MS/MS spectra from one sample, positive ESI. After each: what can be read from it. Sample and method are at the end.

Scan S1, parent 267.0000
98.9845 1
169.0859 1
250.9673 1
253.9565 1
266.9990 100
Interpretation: Reads as inorganic or metal-containing ion. Observed at 39.0 min.

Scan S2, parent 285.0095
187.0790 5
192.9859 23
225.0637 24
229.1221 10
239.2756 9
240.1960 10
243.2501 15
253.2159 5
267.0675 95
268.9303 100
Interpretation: Reads as inorganic or metal-containing ion. This scan alone may not settle the call. Observed at 39.1 min.

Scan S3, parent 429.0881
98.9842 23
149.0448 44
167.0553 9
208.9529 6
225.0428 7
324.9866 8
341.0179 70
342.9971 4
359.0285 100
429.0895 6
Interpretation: Reads as siloxane background ion. Observed at 39.2 min.

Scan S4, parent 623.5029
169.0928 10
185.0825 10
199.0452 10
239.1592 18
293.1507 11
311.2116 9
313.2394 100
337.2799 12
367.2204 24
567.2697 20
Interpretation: Composition C41H67O4+; not identified further. This scan alone may not settle the call. Observed at 39.3 min.

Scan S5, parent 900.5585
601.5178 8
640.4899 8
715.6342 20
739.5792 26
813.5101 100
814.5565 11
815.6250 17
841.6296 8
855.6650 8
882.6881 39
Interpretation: Composition C47H83NO13P+; not identified further. This ion alone may not settle the call. Observed at 39.4 min.

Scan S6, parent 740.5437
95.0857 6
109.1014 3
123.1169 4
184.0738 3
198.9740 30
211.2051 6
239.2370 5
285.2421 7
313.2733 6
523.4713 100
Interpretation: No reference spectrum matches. Ranked ion formulas (unconfirmed): C45H74NO7+ (score 0.62, explains 88%); C38H79NO10P+ (score 0.24, explains 91%). If right, neutral C45H73NO7, [M+H]+. If C45H74NO7+: fragment formulas: 523.4713 C33H63O4+, 313.2733 C19H37O3+, 285.2421 C17H33O3+, 239.2370 C16H31O+, 211.2051 C14H27O+, 95.0857 C7H11+. Observed at 39.5 min.

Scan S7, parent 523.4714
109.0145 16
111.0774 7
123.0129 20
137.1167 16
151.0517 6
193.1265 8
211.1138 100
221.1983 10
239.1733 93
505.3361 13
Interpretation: Composition C33H63O4+; not identified further. This scan alone may not settle the call. Observed at 39.5 min.

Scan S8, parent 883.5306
283.0189 100 C6H13NaO9P+
284.0221 31
285.0236 19
293.2258 12 C22H29+
311.2371 22 C22H31O+
313.2738 43 C19H37O3+
367.2617 36
601.5108 8
623.4990 35
796.4960 9
Interpretation: Tentatively the lipid PI 36:3 (C45H81O13P, [M+Na]+). Observed at 39.6 min.

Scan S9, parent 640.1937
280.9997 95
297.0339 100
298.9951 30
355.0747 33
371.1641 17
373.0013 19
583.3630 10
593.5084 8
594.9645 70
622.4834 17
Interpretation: Reads as siloxane background ion. This scan alone may not settle the call. Observed at 39.7 min.

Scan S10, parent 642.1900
222.9677 21
283.0109 15
296.9613 17 C8H6N2NaO5S2+
299.0302 19
355.1145 48
371.1316 57
445.1479 39
593.0648 100
597.1401 20
607.1193 16
Interpretation: Ion formula probably C29H37N3NaO8S2+. Observed at 39.8 min.

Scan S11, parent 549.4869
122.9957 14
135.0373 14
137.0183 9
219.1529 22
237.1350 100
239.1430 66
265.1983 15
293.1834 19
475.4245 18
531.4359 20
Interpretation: Composition C35H65O4+; not identified further. This scan alone may not settle the call. Observed at 39.8 min.

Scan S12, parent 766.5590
95.0855 36 C7H11+
109.1011 22 C8H13+
121.1011 18 C9H13+
123.1167 17 C9H15+
184.0731 27 C5H15NO4P+
198.9739 100
237.2209 18 C16H29O+
311.2576 21 C19H35O3+
313.2736 27 C19H37O3+
549.4866 96 C35H65O4+
Interpretation: Ion formula probably C40H81NO10P+. Observed at 39.9 min.

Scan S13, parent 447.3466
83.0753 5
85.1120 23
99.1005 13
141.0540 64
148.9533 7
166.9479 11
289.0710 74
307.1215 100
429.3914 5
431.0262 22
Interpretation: Ion formula probably C28H47O4+. This scan alone may not settle the call. Some main peaks are unassigned, so the spectrum may be mixed. Observed at 40.0 min.

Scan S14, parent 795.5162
184.0732 16 C9H12O4+•
269.2260 19 C20H29+
293.2262 29 C22H29+
311.2367 71 C22H31O+
313.2735 100 C19H37O3+
367.2615 74
385.2729 16
457.2312 18
459.2477 25
623.5031 45
Interpretation: Likely formula C44H77O11P ([M+H-H2O]+, ion C44H76O10P+). Likely class: Glycerophospholipids. Observed at 40.0 min.

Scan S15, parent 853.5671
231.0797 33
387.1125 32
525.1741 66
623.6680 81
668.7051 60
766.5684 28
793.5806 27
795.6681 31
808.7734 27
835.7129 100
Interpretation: Ion formula probably C46H82N2O10P+. This ion alone may not settle the call. Some main peaks are unassigned, so the spectrum may be mixed. Observed at 40.1 min.

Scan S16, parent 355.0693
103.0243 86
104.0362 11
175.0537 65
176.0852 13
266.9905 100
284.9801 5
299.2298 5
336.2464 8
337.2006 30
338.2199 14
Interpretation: Reads as siloxane background ion. This scan alone may not settle the call. Observed at 40.4 min.

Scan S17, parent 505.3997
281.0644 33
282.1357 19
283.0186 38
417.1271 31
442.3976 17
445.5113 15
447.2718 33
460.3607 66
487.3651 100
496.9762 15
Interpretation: Ion formula probably C30H53N2O4+. This scan alone may not settle the call. Some main peaks are unassigned, so the spectrum may be mixed. Observed at 40.4 min.

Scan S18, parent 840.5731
91.0545 8 C7H7+
95.0857 13 C7H11+
109.1013 9 C8H13+
119.0855 8 C9H11+
131.0856 9 C10H11+
198.9741 42
313.2740 22 C19H37O3+
385.2738 9 C25H37O3+
623.5032 100
655.5662 9 C43H75O4+
Interpretation: Ion formula probably C46H83NO10P+. Observed at 40.5 min.

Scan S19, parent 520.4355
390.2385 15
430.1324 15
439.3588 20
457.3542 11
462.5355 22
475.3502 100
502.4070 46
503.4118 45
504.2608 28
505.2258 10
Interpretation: Ion formula probably C32H58NO4+. Some main peaks are unassigned, so the spectrum may be mixed. Observed at 40.6 min.

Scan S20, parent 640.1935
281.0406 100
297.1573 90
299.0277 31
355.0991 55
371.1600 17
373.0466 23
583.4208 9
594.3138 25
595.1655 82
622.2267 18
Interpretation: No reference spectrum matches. No confident formula. Observed at 40.7 min.

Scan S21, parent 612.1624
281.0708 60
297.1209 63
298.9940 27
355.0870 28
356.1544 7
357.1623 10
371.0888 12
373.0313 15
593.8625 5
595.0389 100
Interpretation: Reads as siloxane background ion. This scan alone may not settle the call. Observed at 40.7 min.

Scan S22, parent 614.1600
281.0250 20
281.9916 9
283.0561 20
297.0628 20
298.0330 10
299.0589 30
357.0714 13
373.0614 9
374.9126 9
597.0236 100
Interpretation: Reads as siloxane background ion. This scan alone may not settle the call. Observed at 40.7 min.

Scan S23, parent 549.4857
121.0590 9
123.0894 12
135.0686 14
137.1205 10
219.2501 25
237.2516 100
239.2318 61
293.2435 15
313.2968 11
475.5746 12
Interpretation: Composition C35H65O4+; not identified further. This scan alone may not settle the call. Observed at 40.8 min.

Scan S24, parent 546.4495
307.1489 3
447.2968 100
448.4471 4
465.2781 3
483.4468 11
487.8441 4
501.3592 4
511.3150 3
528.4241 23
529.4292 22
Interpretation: Ion formula probably C34H60NO4+. This scan alone may not settle the call. Some main peaks are unassigned, so the spectrum may be mixed. Observed at 40.9 min.

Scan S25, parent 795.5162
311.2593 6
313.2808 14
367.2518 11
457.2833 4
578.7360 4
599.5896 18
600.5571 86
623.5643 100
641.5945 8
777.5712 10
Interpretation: Composition C44H76O10P+; not identified further. This scan alone may not settle the call. Some main peaks are unassigned, so the spectrum may be mixed. Observed at 41.2 min.

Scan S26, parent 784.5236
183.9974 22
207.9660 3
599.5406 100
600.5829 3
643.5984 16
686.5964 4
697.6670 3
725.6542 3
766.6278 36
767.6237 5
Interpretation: Ion formula probably C48H70N3O6+. This ion alone may not settle the call. Observed at 41.3 min.

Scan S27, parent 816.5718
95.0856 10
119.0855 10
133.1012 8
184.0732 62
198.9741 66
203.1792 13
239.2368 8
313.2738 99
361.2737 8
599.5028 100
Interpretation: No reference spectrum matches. No confident formula. Fragments with one fitting formula: 133.1012 C10H13+, 119.0855 C9H11+, 95.0856 C7H11+. Observed at 41.4 min.

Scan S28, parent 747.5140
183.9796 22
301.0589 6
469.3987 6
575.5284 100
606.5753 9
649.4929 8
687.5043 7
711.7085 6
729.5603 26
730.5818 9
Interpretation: Ion formula probably C40H76O10P+. This scan alone may not settle the call. Observed at 41.9 min.

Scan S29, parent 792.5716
95.0857 58 C7H11+
109.1013 39 C8H13+
121.1012 16 C9H13+
123.1168 27 C9H15+
195.0027 63
198.9741 89
263.2368 15 C18H31O+
313.2738 36 C19H37O3+
337.2736 23 C21H37O3+
575.5032 100 C37H67O4+
Interpretation: Ion formula probably C42H83NO10P+. Observed at 41.9 min.

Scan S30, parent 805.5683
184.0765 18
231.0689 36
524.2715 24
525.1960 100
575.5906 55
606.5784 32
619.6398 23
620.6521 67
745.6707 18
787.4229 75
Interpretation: Ion formula probably C42H82N2O10P+. Observed at 42.0 min.

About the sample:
Species: Mus musculus
Instrument: LTQ Orbitrap Velos
Time: 2 days
Material: lung
Method: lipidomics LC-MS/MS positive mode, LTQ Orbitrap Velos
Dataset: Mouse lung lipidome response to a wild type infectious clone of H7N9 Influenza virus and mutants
